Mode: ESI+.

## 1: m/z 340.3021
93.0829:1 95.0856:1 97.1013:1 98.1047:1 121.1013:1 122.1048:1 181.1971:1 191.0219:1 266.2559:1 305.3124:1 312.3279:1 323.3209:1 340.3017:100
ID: Best ion formula, uncertain: C24H38N+. A better scan would help confirm this. Retention 14.2 min.

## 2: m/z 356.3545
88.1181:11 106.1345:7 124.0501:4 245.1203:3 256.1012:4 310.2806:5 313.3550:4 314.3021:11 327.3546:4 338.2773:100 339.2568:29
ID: The ion is C22H46NO2+. A better scan would help confirm this. Some main peaks are unassigned, so the spectrum may be mixed. Retention 14.2 min.

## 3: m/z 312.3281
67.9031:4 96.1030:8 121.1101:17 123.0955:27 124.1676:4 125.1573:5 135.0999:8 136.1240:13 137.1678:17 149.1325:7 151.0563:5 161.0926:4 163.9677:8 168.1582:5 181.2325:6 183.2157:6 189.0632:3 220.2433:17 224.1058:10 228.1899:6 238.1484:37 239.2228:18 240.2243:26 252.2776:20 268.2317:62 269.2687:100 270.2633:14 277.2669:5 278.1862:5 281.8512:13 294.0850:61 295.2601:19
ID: Best ion formula, uncertain: C20H42NO+. A better scan would help confirm this. Some main peaks are unassigned, so the spectrum may be mixed. Retention 14.2 min.

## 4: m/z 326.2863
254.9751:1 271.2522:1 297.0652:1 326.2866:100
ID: Best ion formula, uncertain: C23H36N+. A better scan would help confirm this. Retention 14.2 min.

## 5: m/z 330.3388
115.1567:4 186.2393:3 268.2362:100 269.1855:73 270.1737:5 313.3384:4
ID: Best ion formula, uncertain: C20H44NO2+. A better scan would help confirm this. Some main peaks are unassigned, so the spectrum may be mixed. Retention 14.2 min.

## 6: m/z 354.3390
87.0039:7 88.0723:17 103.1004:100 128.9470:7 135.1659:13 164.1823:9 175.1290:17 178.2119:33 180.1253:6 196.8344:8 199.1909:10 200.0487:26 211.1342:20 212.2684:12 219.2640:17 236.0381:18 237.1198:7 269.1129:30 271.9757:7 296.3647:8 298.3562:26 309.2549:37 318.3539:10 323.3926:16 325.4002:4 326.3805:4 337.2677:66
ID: Best ion formula, uncertain: C22H44NO2+. A better scan would help confirm this. Some main peaks are unassigned, so the spectrum may be mixed. Retention 14.2 min.

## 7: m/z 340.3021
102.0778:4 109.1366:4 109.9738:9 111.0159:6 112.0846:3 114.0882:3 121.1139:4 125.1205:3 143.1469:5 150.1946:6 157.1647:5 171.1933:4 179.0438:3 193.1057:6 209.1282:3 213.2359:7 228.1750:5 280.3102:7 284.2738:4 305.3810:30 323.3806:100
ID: Best ion formula, uncertain: C24H38N+. A better scan would help confirm this. Some main peaks are unassigned, so the spectrum may be mixed. Retention 14.2 min.

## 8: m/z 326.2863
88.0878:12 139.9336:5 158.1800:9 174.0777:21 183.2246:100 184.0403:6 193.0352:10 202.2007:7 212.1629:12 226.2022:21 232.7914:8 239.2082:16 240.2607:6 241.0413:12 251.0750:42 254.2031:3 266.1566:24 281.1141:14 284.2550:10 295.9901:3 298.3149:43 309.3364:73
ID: Best ion formula, uncertain: C23H36N+. A better scan would help confirm this. Some main peaks are unassigned, so the spectrum may be mixed. Retention 14.2 min.

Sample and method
Source: Homo sapiens
MS platform: LTQ Orbitrap Velos
Time: 48 h
Strain: HEK293T
Treatment: GFP plasmid
Material: cells
Dataset: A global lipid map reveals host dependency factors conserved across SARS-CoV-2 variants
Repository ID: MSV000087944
